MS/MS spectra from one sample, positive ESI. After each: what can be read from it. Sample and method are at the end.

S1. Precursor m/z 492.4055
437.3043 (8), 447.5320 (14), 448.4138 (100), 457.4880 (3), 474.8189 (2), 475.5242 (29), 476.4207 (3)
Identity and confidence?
Formula candidates: C30H54NO4+, score 0.34. It comes off at 43.2 min.

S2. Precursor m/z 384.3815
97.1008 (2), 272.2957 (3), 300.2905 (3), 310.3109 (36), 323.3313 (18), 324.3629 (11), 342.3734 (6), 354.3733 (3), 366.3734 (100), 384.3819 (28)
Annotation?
Fragment formulas: 366.3734 C24H48NO+, 310.3109 C20H40NO+. A weak lead: NAE 22:0, C24H49NO2, [M+H]+. Confidence 0.51. It comes off at 41.7 min.

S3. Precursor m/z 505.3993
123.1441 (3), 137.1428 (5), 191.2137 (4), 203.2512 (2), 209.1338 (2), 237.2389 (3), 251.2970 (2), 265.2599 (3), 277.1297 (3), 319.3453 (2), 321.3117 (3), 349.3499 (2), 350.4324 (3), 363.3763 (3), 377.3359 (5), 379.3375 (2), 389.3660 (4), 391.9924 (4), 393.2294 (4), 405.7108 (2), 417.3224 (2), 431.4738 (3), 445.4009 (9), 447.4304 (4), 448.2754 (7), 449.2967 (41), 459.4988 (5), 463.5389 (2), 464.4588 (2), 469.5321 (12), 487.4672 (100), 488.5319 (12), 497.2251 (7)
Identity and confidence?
Best ion formula, uncertain: C30H53N2O4+. This scan alone may not settle the call. Much of the strong signal is not assigned to this ion. It comes off at 41.8 min.

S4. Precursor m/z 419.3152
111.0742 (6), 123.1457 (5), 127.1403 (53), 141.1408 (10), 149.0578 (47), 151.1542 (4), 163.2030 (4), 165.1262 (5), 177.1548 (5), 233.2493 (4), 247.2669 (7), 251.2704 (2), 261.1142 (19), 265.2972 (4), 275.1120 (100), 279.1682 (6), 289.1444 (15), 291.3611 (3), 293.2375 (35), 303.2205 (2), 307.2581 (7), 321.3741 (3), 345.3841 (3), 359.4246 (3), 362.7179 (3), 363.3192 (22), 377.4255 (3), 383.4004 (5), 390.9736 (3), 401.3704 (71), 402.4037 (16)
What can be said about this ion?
The ion is C26H43O4+. This scan alone may not settle the call. Much of the strong signal is not assigned to this ion. It comes off at 43.1 min.

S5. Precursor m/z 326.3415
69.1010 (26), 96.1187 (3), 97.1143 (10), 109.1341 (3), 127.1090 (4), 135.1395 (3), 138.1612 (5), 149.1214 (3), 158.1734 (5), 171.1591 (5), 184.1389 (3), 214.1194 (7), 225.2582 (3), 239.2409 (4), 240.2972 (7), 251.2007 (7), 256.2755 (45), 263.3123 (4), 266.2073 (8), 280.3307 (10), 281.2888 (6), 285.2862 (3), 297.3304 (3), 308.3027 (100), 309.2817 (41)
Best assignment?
Best ion formula, uncertain: C21H44NO+. It comes off at 35.1 min.

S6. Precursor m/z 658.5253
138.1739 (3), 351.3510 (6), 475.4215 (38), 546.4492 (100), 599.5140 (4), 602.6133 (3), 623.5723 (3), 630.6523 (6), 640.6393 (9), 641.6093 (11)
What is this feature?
Formula candidates: C37H72NO8+, score 0.42. It comes off at 41.1 min.

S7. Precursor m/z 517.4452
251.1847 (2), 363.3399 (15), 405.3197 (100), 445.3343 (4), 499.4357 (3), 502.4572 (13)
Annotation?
Formula candidates: C30H61O6+, score 0.92. Top candidate: [M+H]+ of C30H60O6. It comes off at 40.2 min.

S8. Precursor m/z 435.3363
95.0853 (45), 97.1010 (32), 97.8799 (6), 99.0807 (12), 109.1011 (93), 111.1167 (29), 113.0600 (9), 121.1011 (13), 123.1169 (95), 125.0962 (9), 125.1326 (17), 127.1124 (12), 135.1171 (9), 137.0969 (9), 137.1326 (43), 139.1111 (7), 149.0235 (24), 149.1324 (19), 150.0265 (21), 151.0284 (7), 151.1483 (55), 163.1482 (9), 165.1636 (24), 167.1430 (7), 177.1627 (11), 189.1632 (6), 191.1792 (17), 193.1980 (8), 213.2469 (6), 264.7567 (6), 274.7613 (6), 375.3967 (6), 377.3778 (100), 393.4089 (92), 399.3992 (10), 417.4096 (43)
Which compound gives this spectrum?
By mass alone: 165.1636 C12H21+, 151.1483 C11H19+, 137.1326 C10H17+, 123.1169 C9H15+, 111.1167 C8H15+, 109.1011 C8H13+, 97.1010 C7H13+, 95.0853 C7H11+. It comes off at 40.0 min.

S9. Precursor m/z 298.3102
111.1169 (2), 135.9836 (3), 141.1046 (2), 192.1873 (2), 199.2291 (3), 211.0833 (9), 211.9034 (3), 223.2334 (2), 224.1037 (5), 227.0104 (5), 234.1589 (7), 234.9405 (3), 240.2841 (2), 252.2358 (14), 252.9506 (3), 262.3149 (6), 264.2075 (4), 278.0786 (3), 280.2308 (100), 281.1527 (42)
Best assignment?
Best ion formula, uncertain: C19H40NO+. Much of the strong signal is not assigned to this ion. It comes off at 36.8 min.

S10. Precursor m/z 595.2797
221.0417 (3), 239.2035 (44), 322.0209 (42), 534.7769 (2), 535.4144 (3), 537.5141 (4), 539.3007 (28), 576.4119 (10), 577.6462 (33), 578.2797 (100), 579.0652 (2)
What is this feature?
Best ion formula, uncertain: C36H39N2O6+. It comes off at 38.0 min.

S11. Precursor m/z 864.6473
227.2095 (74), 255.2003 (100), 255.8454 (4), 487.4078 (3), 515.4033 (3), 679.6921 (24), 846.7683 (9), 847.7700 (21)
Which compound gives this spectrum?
Best ion formula, uncertain: C50H91NO8P+. It comes off at 42.2 min.

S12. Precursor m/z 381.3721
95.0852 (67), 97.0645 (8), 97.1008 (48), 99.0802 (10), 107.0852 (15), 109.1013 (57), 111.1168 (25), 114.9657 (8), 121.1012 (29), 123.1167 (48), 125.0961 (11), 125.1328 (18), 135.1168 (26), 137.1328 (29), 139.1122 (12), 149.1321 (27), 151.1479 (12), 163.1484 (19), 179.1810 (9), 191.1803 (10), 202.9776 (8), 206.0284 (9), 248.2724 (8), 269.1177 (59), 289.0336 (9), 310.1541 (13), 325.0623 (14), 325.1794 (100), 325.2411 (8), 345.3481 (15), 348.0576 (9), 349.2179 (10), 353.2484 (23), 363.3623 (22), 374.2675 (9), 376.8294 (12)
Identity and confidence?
Mass differences fit H2O to 363.3623. By mass alone: 149.1321 C11H17+, 137.1328 C10H17+, 135.1168 C10H15+, 123.1167 C9H15+, 121.1012 C9H13+, 109.1013 C8H13+, 97.1008 C7H13+, 95.0852 C7H11+. It comes off at 41.2 min.

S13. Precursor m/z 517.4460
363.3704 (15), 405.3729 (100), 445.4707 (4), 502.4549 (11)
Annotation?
Formula candidates: C30H61O6+, score 0.32. It comes off at 42.3 min.

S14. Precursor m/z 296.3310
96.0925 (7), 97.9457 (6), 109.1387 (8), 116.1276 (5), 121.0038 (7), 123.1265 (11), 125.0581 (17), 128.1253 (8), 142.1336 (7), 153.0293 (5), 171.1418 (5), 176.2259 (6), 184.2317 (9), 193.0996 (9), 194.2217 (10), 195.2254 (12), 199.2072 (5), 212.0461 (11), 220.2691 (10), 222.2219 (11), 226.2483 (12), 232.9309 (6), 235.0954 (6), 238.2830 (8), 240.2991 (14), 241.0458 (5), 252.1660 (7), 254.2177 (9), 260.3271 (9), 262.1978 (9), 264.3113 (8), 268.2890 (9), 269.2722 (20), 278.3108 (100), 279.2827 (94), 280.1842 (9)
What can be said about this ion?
Best ion formula, uncertain: C20H42N+. Much of the strong signal is not assigned to this ion. It comes off at 40.1 min.

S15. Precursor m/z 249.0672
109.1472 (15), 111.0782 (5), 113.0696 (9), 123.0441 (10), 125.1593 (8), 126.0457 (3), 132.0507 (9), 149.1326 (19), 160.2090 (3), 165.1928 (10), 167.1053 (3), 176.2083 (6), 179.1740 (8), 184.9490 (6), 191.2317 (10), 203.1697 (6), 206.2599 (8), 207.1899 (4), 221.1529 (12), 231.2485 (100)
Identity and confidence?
By mass alone: 123.0441 C7H7O2+. It comes off at 37.6 min.

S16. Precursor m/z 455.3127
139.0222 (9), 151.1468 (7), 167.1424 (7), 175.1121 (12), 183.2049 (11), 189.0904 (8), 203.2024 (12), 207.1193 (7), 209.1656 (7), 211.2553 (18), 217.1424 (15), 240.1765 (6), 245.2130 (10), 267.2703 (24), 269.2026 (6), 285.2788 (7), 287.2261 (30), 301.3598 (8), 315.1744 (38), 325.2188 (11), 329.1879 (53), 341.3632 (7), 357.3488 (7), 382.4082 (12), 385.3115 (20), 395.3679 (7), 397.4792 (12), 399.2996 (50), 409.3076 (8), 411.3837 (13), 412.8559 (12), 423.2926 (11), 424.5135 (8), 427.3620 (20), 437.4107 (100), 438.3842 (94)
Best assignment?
Best ion formula, uncertain: C27H44NaO4+. This scan alone may not settle the call. It comes off at 39.9 min.

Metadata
Sample origin: Homo sapiens
Mass spectrometer: LTQ Orbitrap Velos
Sample metadata: treatment: mock infection; method: lipidomics, positive mode, HSS T3 column, LTQ Orbitrap Velos; extract: MPLEx chloroform phase (lipids); material: primary human microvascular endothelial cells; time: 24 h
Project: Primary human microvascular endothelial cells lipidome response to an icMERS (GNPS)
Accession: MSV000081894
